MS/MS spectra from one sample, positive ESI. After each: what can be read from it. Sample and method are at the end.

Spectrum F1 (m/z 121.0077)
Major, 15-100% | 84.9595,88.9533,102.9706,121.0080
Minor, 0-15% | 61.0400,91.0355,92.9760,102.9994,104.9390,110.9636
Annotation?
Likely inorganic or metal-containing ion. Estimated probability 0.80. Elutes at 401 s.

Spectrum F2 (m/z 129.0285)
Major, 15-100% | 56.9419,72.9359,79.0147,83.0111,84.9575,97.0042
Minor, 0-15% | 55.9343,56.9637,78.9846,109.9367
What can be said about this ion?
Likely inorganic or metal-containing ion. This scan alone may not settle the call. Estimated probability 0.73. Elutes at 409 s.

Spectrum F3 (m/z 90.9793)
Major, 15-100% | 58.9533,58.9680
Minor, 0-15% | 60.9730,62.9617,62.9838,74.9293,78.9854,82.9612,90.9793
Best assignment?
Likely inorganic or metal-containing ion. Estimated probability 0.80. Elutes at 410 s.

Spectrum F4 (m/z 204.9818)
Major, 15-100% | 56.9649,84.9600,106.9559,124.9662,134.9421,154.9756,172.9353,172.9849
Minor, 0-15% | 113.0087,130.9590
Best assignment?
Likely inorganic or metal-containing ion. Estimated probability 0.80. Elutes at 412 s.

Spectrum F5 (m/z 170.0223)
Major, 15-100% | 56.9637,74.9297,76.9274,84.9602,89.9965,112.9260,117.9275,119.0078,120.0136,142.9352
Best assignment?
Likely inorganic or metal-containing ion. Estimated probability 0.65. Elutes at 413 s.

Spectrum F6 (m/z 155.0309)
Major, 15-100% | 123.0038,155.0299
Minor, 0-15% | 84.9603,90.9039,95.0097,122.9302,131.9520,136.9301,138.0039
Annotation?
Precursor loses CH4O to 123.0038, C2H4O2 to 95.0097. Formula: undetermined. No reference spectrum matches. Elutes at 414 s.

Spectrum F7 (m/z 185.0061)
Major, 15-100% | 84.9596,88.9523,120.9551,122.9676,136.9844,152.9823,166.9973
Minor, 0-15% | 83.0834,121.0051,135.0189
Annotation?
Likely inorganic or metal-containing ion. Estimated probability 0.80. Elutes at 416 s.

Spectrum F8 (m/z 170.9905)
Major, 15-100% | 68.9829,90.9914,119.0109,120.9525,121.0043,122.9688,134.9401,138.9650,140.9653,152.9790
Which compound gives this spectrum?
Likely inorganic or metal-containing ion. Estimated probability 0.80. Elutes at 417 s.

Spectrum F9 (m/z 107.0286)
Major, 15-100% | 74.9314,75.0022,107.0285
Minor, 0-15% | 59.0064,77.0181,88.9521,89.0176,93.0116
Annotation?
Precursor loses H2O to 89.0176, CH2O to 77.0181, CH4O to 75.0022. Formula: undetermined. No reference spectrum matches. Elutes at 418 s.

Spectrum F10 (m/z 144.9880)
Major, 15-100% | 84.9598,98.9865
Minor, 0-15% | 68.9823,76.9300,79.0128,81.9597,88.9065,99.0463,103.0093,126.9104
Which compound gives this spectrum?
Likely inorganic or metal-containing ion. Estimated probability 0.80. Elutes at 418 s.

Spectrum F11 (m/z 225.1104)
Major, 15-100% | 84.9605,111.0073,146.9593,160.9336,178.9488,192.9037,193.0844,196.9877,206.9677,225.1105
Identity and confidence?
Precursor loses CH4O to 193.0844. Formula: undetermined. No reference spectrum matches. Elutes at 421 s.

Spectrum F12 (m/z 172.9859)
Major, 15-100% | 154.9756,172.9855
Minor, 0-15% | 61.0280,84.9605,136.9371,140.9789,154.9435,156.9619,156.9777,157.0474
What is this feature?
Likely inorganic or metal-containing ion. Estimated probability 0.65. Elutes at 425 s.

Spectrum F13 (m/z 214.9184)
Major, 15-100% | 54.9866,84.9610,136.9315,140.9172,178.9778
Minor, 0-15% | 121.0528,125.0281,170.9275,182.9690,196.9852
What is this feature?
Likely inorganic or metal-containing ion. Estimated probability 0.80. Elutes at 427 s.

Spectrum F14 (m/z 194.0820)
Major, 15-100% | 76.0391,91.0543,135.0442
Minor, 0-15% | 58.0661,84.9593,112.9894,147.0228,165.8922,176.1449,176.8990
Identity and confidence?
C10H12NO3+; most likely C10H11NO3 as [M+H]+. No structure assigned. This scan alone may not settle the call. Estimated probability 0.86. Elutes at 428 s.
Ranked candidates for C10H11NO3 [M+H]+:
Phenylacetylglycine, O=C(O)CNC(=O)Cc1ccccc1, p=32%
something else, p=68%

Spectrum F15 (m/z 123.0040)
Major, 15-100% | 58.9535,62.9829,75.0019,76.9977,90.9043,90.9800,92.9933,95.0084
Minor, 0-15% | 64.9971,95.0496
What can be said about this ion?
Precursor loses CO to 95.0084, CH2O to 92.9933, CH2O2 to 76.9977, C2H4O2 to 62.9829. Formula: undetermined. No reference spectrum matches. Elutes at 429 s.

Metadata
Organism: Mus musculus
MS platform: 6545 Q-TOF LC/MS
Latitude and longitude as deposited: 40.00 N, 83.02 W
Material: bronchoalveolar lavage fluid
Health: healthy
Extract: chloroform-methanol-water (1:3:1)
Treatment: no ARDS, untreated
Project: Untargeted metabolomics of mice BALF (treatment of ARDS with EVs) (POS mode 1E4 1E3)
